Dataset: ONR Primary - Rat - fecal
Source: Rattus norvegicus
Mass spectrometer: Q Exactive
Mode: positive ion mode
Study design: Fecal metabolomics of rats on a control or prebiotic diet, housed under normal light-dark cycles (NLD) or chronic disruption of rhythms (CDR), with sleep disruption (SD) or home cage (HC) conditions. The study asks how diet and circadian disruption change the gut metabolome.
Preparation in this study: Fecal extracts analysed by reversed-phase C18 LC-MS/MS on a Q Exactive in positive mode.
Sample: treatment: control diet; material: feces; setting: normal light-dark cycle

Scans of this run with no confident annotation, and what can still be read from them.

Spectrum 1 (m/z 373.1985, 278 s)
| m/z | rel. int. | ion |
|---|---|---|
| 81.070 | 200 | C6H9+ |
| 107.086 | 199 | C8H11+ |
| 119.086 | 179 | C9H11+ |
| 121.101 | 196 | C9H13+ |
| 133.101 | 201 | C10H13+ |
| 145.101 | 203 | C11H13+ |
| 147.117 | 215 | C11H15+ |
| 159.117 | 293 | C12H15+ |
| 161.133 | 203 | C12H17+ |
| 173.133 | 169 | C13H17+ |
| 331.190 | 210 | C20H27O4+ |
| 354.249 | 170 |  |
| 355.263 | 850 |  |
| 373.200 | 999 | C20H30NaO5+ precursor |
-> C20H30NaO5+; most likely C20H30O5 as [M+Na]+. No structure assigned.

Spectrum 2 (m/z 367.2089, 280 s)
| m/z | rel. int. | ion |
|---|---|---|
| 81.070 | 418 | C6H9+ |
| 95.086 | 354 | C7H11+ |
| 107.086 | 319 | C8H11+ |
| 121.101 | 327 | C9H13+ |
| 145.102 | 314 | C11H13+ |
| 157.102 | 309 | C12H13+ |
| 159.117 | 471 | C12H15+ |
| 169.101 | 151 | C13H13+ |
| 199.149 | 161 | C15H19+ |
| 209.133 | 162 | C16H17+ |
| 243.137 | 141 | C16H19O2+ |
| 269.191 | 149 |  |
| 287.202 | 167 |  |
| 351.233 | 999 |  |
-> Tentative composition C18H32NaO6+. This spectrum alone may not be enough to confirm it.

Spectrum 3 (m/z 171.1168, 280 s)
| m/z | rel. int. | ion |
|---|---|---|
| 55.055 | 55 | C4H7+ |
| 72.045 | 201 |  |
| 83.086 | 71 | C6H11+ |
| 88.953 | 74 |  |
| 89.071 | 262 |  |
| 125.961 | 56 |  |
| 128.062 | 66 | C10H8+• |
| 129.070 | 179 | C10H9+ |
| 130.967 | 107 |  |
| 143.086 | 525 | C11H11+ |
| 144.089 | 47 |  |
| 148.977 | 260 |  |
| 156.093 | 173 | C12H12+• |
| 171.117 | 999 | C13H15+ precursor |
-> The ion is C13H15+. A better scan would help confirm this.

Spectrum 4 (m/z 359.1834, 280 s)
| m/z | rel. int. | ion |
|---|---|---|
| 81.070 | 75 | C6H9+ |
| 95.086 | 224 | C7H11+ |
| 105.070 | 85 | C8H9+ |
| 107.086 | 118 | C8H11+ |
| 121.102 | 74 | C9H13+ |
| 131.086 | 78 | C10H11+ |
| 147.118 | 89 | C11H15+ |
| 149.134 | 95 | C11H17+ |
| 323.237 | 104 |  |
| 340.198 | 211 |  |
| 341.172 | 999 | C19H26NaO4+ |
| 341.208 | 181 |  |
| 341.249 | 98 |  |
| 359.184 | 559 | C19H28NaO5+ precursor |
-> Tentative composition C19H28NaO5+.

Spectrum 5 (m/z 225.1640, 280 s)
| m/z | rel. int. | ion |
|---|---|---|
| 81.070 | 37 | C6H9+ |
| 95.086 | 32 | C7H11+ |
| 155.086 | 135 | C12H11+ |
| 157.102 | 34 | C12H13+ |
| 162.008 | 38 |  |
| 165.055 | 36 |  |
| 169.101 | 208 | C13H13+ |
| 183.081 | 183 |  |
| 183.117 | 296 | C14H15+ |
| 184.121 | 37 |  |
| 192.094 | 64 |  |
| 197.132 | 115 | C15H17+ |
| 207.118 | 51 |  |
| 225.164 | 999 | C17H21+ precursor |
-> Tentative composition C17H21+.

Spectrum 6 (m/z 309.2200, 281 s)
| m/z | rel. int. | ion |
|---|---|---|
| 67.055 | 73 | C5H7+ |
| 81.070 | 145 | C6H9+ |
| 93.070 | 71 | C7H9+ |
| 95.086 | 126 | C7H11+ |
| 105.070 | 69 | C8H9+ |
| 147.117 | 69 | C11H15+ |
| 159.117 | 136 | C12H15+ |
| 185.132 | 69 | C14H17+ |
| 199.148 | 135 | C15H19+ |
| 213.164 | 67 | C16H21+ |
| 235.149 | 127 | C18H19+ |
| 251.180 | 163 | C19H23+ |
| 291.212 | 255 |  |
| 309.221 | 999 | C22H29O+ precursor |
-> The ion is C22H29O+.

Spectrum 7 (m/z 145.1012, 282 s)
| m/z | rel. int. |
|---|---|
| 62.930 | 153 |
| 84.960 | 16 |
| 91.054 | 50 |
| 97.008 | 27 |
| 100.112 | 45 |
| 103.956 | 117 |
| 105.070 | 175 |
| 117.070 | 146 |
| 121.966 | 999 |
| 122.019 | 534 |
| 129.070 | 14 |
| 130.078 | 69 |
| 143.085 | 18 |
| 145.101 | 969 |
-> The ion is C11H13+. A better scan would help confirm this. Some main peaks are unassigned, so the spectrum may be mixed.

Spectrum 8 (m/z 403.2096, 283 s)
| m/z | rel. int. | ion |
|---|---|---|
| 81.070 | 80 | C6H9+ |
| 93.070 | 63 | C7H9+ |
| 95.086 | 67 | C7H11+ |
| 107.086 | 138 | C8H11+ |
| 121.102 | 135 | C9H13+ |
| 133.101 | 137 | C10H13+ |
| 147.117 | 133 | C11H15+ |
| 159.117 | 59 | C12H15+ |
| 197.134 | 56 | C15H17+ |
| 361.199 | 161 | C19H30NaO5+ |
| 367.264 | 176 |  |
| 385.199 | 399 | C21H30NaO5+ |
| 385.276 | 236 |  |
| 403.208 | 999 | C21H32NaO6+ precursor |
-> C21H32NaO6+; most likely C21H32O6 as [M+Na]+. No structure assigned.

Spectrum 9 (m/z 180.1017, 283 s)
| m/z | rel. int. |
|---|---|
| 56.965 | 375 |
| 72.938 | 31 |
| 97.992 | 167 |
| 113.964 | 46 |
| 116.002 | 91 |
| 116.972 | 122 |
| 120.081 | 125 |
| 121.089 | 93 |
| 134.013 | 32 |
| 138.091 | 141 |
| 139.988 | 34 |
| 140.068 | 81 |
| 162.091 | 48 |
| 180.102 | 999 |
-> The ion is C10H14NO2+.

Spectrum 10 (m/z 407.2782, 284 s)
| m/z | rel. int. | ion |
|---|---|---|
| 81.070 | 280 | C6H9+ |
| 95.086 | 370 | C7H11+ |
| 107.086 | 280 | C8H11+ |
| 109.101 | 123 | C8H13+ |
| 133.101 | 129 | C10H13+ |
| 135.117 | 142 | C10H15+ |
| 147.117 | 123 | C11H15+ |
| 157.101 | 270 | C12H13+ |
| 159.117 | 305 | C12H15+ |
| 202.084 | 158 |  |
| 335.237 | 263 | C24H31O+ |
| 353.248 | 999 | C24H33O2+ |
| 371.259 | 589 | C24H35O3+ |
| 389.270 | 899 | C24H37O4+ |
-> C24H39O5+; most likely C24H38O5 as [M+H]+. No structure assigned.
Ranked candidates for C24H38O5 [M+H]+: CC(CCC(=O)O)C1CCC2C3C(=O)C(O)C4CC(O)CCC4(C)C3CCC12C (0.05); 3alpha,12beta-Dihydroxy-11-oxo-5beta-cholan-24-oic Acid, CC(CCC(=O)O)C1CCC2C3CCC4CC(O)CCC4(C)C3C(=O)C(O)C12C (0.04); CC(CCC(=O)O)C1CCC2C3C(=O)CC4CC(O)CCC4(C)C3C(O)CC12C (0.03); CC12CCC(O)CC1C(=O)CC1C2CCC2(C)C(C(CO)CCC(=O)O)CCC12 (in silico) (0.03); not listed (0.85)

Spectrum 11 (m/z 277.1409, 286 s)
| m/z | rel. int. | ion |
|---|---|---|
| 79.055 | 82 | C6H7+ |
| 81.070 | 115 | C6H9+ |
| 93.070 | 176 | C7H9+ |
| 95.086 | 127 | C7H11+ |
| 107.086 | 135 | C8H11+ |
| 109.065 | 125 | C7H9O+ |
| 121.101 | 217 | C9H13+ |
| 123.081 | 164 | C8H11O+ |
| 133.101 | 50 | C10H13+ |
| 135.117 | 165 | C10H15+ |
| 173.133 | 76 | C13H17+ |
| 213.164 | 156 |  |
| 231.175 | 302 |  |
| 277.141 | 999 | C14H22NaO4+ precursor |
-> C14H22NaO4+; most likely C14H22O4 as [M+Na]+. No structure assigned.

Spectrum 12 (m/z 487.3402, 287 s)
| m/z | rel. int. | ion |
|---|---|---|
| 81.070 | 132 | C6H9+ |
| 93.070 | 123 | C7H9+ |
| 95.049 | 72 | C6H7O+ |
| 95.086 | 139 | C7H11+ |
| 97.065 | 67 | C6H9O+ |
| 105.070 | 96 | C8H9+ |
| 107.086 | 82 | C8H11+ |
| 109.102 | 148 | C8H13+ |
| 119.086 | 236 | C9H11+ |
| 121.101 | 142 | C9H13+ |
| 159.117 | 97 | C12H15+ |
| 428.667 | 73 |  |
| 451.286 | 90 |  |
| 487.342 | 999 | C30H47O5+ precursor |
-> Tentative composition C30H47O5+. A better scan would help confirm this.
Ranked candidates for C30H46O5 [M+H]+: CC1CC2OC3(OC(C)(C)C2O)C1C1(C)CCC24CC25CCC(=O)C(C)(C)C5CCC4C1(C)C3O (0.07); Cimigenol-3-one, CC1CC2OC3(OC2C(C)(C)O)C1C1(C)CCC24CC25CCC(=O)C(C)(C)C5CCC4C1(C)C3O (0.03); not listed (0.90)

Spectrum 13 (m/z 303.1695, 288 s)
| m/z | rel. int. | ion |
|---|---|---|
| 83.086 | 70 | C6H11+ |
| 95.086 | 88 | C7H11+ |
| 107.086 | 75 | C8H11+ |
| 109.101 | 91 | C8H13+ |
| 121.102 | 64 | C9H13+ |
| 124.076 | 230 | C7H10NO+ |
| 135.081 | 80 | C9H11O+ |
| 147.117 | 63 | C11H15+ |
| 180.102 | 999 | C10H14NO2+ |
| 239.180 | 88 |  |
| 256.215 | 190 |  |
| 257.190 | 210 |  |
| 285.184 | 89 |  |
| 303.170 | 683 | C17H23N2O3+ precursor |
-> C17H23N2O3+; most likely C17H22N2O3 as [M+H]+. No structure assigned. A better scan would help confirm this.

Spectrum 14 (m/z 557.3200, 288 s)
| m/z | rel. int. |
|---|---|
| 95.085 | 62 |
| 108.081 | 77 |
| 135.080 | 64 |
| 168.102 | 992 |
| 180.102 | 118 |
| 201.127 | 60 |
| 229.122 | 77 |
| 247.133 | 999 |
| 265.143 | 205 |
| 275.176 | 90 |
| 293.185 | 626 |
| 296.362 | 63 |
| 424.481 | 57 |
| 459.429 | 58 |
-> Fragments with one fitting formula: 108.081 C7H10N+, 95.085 C7H11+.

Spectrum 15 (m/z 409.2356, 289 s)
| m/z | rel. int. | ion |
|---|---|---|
| 81.070 | 254 | C6H9+ |
| 93.070 | 98 | C7H9+ |
| 95.085 | 213 | C7H11+ |
| 107.086 | 97 | C8H11+ |
| 109.101 | 116 | C8H13+ |
| 121.101 | 110 | C9H13+ |
| 131.086 | 106 | C10H11+ |
| 133.101 | 71 | C10H13+ |
| 145.101 | 102 | C11H13+ |
| 147.117 | 104 | C11H15+ |
| 157.101 | 103 | C12H13+ |
| 159.117 | 217 | C12H15+ |
| 173.133 | 88 | C13H17+ |
| 409.233 | 999 | C24H34NaO4+ precursor |
-> [M+Na]+ of C24H34O4; best candidate, uncertain: Algestone acetonide, CC(=O)C12OC(C)(C)OC1CC1C3CCC4=CC(=O)CCC4(C)C3CCC12C. A better scan would help confirm this.
Ranked candidates for C24H34O4 [M+Na]+: Algestone acetonide, CC(=O)C12OC(C)(C)OC1CC1C3CCC4=CC(=O)CCC4(C)C3CCC12C (0.52); CC(=O)C12OC1CC1C3CC=C4C5OC(C)(C)OC5CCC4(C)C3CCC12C (0.06); CC(=O)C1CCC2(C)C3CC=C4C(CC(O)C(=O)C4(C)C)C3(C)C(=O)CC12C (0.03); not listed (0.39)

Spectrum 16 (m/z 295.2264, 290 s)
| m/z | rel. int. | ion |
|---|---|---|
| 67.055 | 470 | C5H7+ |
| 71.086 | 793 | C5H11+ |
| 81.070 | 370 | C6H9+ |
| 83.086 | 279 | C6H11+ |
| 93.070 | 379 | C7H9+ |
| 95.086 | 330 | C7H11+ |
| 97.101 | 353 | C7H13+ |
| 99.081 | 640 | C6H11O+ |
| 107.086 | 472 | C8H11+ |
| 109.101 | 395 | C8H13+ |
| 121.101 | 272 | C9H13+ |
| 125.096 | 291 | C8H13O+ |
| 277.217 | 700 | C18H29O2+ |
| 295.226 | 999 | C18H31O3+ precursor |
-> C18H31O3+; most likely C18H30O3 as [M+H]+. No structure assigned. Class: Fatty Acyls.

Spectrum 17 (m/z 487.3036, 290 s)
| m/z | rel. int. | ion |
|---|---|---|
| 80.948 | 114 |  |
| 81.070 | 122 | C6H9+ |
| 95.085 | 105 | C7H11+ |
| 107.086 | 102 | C8H11+ |
| 119.086 | 85 | C9H11+ |
| 133.102 | 98 | C10H13+ |
| 145.101 | 94 | C11H13+ |
| 159.117 | 104 | C12H15+ |
| 173.134 | 113 |  |
| 427.245 | 329 | C24H36NaO5+ |
| 428.246 | 97 |  |
| 445.256 | 91 | C24H38NaO6+ |
| 469.290 | 119 |  |
| 487.303 | 999 | C27H44NaO6+ precursor |
-> C27H44NaO6+; most likely C27H44O6 as [M+Na]+. No structure assigned. A better scan would help confirm this.
Ranked candidates for C27H44O6 [M+Na]+: Ecdysone, CC(C(O)CCC(C)(C)O)C1CCC2(O)C3=CC(=O)C4CC(O)C(O)CC4(C)C3CCC12C (0.29); Ponasterone A, CC(C)CCC(O)C(C)(O)C1CCC2(O)C3=CC(=O)C4CC(O)C(O)CC4(C)C3CCC12C (0.05); CC(CCC(O)C(C)(C)O)C1CCC2C(=CC3OOCC4=C3CC(O)CC4O)CCCC21C (0.04); CC(C)(O)CCC(O)C(C)(O)C1CCC2C3=CC(=O)C4CC(O)C(O)CC4(C)C3CCC21C (0.03); not listed (0.59)

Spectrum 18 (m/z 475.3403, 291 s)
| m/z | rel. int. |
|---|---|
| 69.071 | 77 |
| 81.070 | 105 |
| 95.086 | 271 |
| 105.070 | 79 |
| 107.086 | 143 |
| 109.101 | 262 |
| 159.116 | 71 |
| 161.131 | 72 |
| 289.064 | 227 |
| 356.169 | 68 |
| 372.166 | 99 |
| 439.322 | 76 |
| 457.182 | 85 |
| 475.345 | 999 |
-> Fragments with one fitting formula: 159.116 C12H15+, 109.101 C8H13+, 107.086 C8H11+, 105.070 C8H9+, 95.086 C7H11+, 81.070 C6H9+, 69.071 C5H9+.

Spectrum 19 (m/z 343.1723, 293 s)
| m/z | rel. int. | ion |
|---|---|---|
| 95.086 | 158 | C7H11+ |
| 107.086 | 212 | C8H11+ |
| 109.101 | 160 | C8H13+ |
| 125.096 | 135 | C8H13O+ |
| 129.070 | 191 | C10H9+ |
| 133.101 | 147 | C10H13+ |
| 147.117 | 130 | C11H15+ |
| 177.073 | 493 | C11H13S+ |
| 193.102 | 125 | C15H13+ |
| 240.232 | 999 |  |
| 249.164 | 309 | C19H21+ |
| 250.172 | 205 | C19H22+• |
| 297.167 | 630 | C20H25S+ |
| 343.174 | 801 | C21H27O2S+ precursor |
-> Tentative composition C21H27O2S+.

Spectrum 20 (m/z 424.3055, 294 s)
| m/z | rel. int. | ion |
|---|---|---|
| 95.086 | 82 | C7H11+ |
| 107.086 | 76 | C8H11+ |
| 133.101 | 72 | C10H13+ |
| 135.117 | 75 | C10H15+ |
| 145.102 | 70 | C11H13+ |
| 147.117 | 81 | C11H15+ |
| 159.117 | 89 | C12H15+ |
| 175.112 | 76 | C12H15O+ |
| 299.139 | 80 |  |
| 335.237 | 214 | C24H31O+ |
| 353.248 | 406 | C24H33O2+ |
| 371.259 | 278 | C24H35O3+ |
| 389.269 | 999 | C24H37O4+ |
| 390.273 | 108 |  |
-> Likely CC(CCC(=O)O)C1CCC2C3C(=O)C(O)C4CC(O)CCC4(C)C3CCC12C or a close isomer (C24H38O5, [M+NH4]+).
Ranked candidates for C24H38O5 [M+NH4]+: CC(CCC(=O)O)C1CCC2C3C(=O)C(O)C4CC(O)CCC4(C)C3CCC12C (0.11); not listed (0.89)

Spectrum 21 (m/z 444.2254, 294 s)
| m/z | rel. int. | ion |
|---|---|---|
| 81.070 | 76 | C6H9+ |
| 95.086 | 51 | C7H11+ |
| 109.101 | 59 | C8H13+ |
| 130.065 | 172 | C9H8N+ |
| 147.117 | 51 | C11H15+ |
| 148.074 | 400 | C7H11NNaO+ |
| 149.096 | 62 | C10H13O+ |
| 202.084 | 999 | C10H13NNaO2+ |
| 315.168 | 408 | C16H24N2NaO3+ |
| 316.172 | 54 |  |
| 319.142 | 55 | C18H20N2NaO2+ |
| 327.167 | 233 | C17H24N2NaO3+ |
| 427.284 | 62 |  |
| 444.227 | 973 | C25H31N3NaO3+ precursor |
-> Tentative composition C25H31N3NaO3+. A better scan would help confirm this.

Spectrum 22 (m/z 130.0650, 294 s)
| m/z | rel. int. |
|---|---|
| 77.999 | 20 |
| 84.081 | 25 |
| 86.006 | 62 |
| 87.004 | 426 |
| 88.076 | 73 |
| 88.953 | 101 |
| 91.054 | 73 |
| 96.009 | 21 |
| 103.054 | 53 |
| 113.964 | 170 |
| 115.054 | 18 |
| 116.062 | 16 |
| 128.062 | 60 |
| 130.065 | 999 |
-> Mass differences fit HCN to 103.054. Fragments with one fitting formula: 103.054 C8H7+.

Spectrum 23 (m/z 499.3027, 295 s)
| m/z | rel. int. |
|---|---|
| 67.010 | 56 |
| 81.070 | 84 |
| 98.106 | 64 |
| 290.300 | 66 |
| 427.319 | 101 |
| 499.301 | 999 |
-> Tentative composition C28H44NaO6+.

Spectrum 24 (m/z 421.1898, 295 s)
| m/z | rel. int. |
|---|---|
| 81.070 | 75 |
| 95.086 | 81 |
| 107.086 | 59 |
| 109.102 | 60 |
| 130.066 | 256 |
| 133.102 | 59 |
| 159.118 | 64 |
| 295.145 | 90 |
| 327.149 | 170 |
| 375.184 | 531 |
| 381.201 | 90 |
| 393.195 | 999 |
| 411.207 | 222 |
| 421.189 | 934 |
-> Mass differences fit CO to 393.195. Fragments with one fitting formula: 159.118 C12H15+, 133.102 C10H13+, 109.102 C8H13+, 107.086 C8H11+, 95.086 C7H11+, 81.070 C6H9+.

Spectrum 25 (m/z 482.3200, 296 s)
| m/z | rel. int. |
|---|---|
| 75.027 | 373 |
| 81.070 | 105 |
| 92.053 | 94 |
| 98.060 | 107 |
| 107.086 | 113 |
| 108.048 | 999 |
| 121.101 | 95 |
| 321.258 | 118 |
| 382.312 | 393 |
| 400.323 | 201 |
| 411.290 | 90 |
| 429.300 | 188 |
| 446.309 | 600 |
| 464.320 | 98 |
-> Fragments with one fitting formula: 121.101 C9H13+, 107.086 C8H11+, 98.060 C5H8NO+, 81.070 C6H9+.

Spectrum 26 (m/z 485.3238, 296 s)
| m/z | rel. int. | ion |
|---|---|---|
| 81.070 | 713 | C6H9+ |
| 95.086 | 593 | C7H11+ |
| 107.086 | 999 | C8H11+ |
| 109.102 | 853 | C8H13+ |
| 119.087 | 448 |  |
| 121.102 | 596 | C9H13+ |
| 131.086 | 713 | C10H11+ |
| 135.118 | 517 | C10H15+ |
| 147.118 | 406 | C11H15+ |
| 159.117 | 663 | C12H15+ |
| 208.208 | 408 |  |
| 248.114 | 393 |  |
| 362.231 | 447 |  |
| 467.272 | 525 |  |
-> Tentative composition C28H46NaO5+. A better scan would help confirm this.

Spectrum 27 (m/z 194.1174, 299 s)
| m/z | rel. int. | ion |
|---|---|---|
| 58.066 | 200 | C3H8N+ |
| 71.952 | 198 |  |
| 93.070 | 18 |  |
| 107.049 | 41 | C7H7O+ |
| 111.968 | 51 |  |
| 112.967 | 16 |  |
| 112.979 | 73 |  |
| 129.979 | 15 |  |
| 130.989 | 68 |  |
| 135.044 | 572 | C8H7O2+ |
| 135.117 | 16 |  |
| 147.117 | 79 |  |
| 148.120 | 31 |  |
| 194.118 | 999 | C11H16NO2+ precursor |
-> C11H16NO2+; most likely C11H16NO2 as [M]+. No structure assigned.
Ranked candidates for C11H16NO2 [M]+: (4-carboxyphenyl)methyl-trimethylazanium, C[N+](C)(C)Cc1ccc(C(=O)O)cc1 (0.48); (3-carboxyphenyl)methyl-trimethylazanium, C[N+](C)(C)Cc1cccc(C(=O)O)c1 (0.03); not listed (0.49)

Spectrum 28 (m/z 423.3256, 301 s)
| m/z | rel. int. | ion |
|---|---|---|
| 81.070 | 470 | C6H9+ |
| 95.086 | 501 | C7H11+ |
| 105.070 | 391 | C8H9+ |
| 107.086 | 575 | C8H11+ |
| 109.101 | 999 | C8H13+ |
| 119.085 | 498 | C9H11+ |
| 149.096 | 401 | C10H13O+ |
| 159.117 | 456 | C12H15+ |
| 171.117 | 342 | C13H15+ |
| 173.133 | 347 | C13H17+ |
| 175.148 | 311 | C13H19+ |
| 185.133 | 316 | C14H17+ |
| 189.128 | 319 | C13H17O+ |
| 245.093 | 309 |  |
-> Tentative composition C29H43O2+.

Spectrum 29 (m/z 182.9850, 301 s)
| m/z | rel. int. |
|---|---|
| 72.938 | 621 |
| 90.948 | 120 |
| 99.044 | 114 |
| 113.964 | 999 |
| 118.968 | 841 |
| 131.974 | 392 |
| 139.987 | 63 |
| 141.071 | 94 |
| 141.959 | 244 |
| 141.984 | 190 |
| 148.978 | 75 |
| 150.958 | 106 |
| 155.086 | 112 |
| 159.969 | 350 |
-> Likely inorganic or metal-containing ion.
